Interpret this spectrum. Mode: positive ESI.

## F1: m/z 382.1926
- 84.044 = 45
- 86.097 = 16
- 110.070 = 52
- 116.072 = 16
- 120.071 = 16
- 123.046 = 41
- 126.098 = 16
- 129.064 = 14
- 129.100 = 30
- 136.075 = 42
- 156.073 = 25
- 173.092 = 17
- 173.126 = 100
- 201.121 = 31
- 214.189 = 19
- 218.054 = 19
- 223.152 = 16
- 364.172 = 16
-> Tentative composition C16H29N3NaO6+. This ion alone may not settle the call. Confidence 0.69. tR 2.3 min.

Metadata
Organism or sample type: Homo sapiens
Acquired on: maXis
Sample metadata: method: reverse phase C18, ESI positive, maXis II; material: feces; extract: methanol-water (1:1); clinical group: liver cirrhosis
Title: twin study
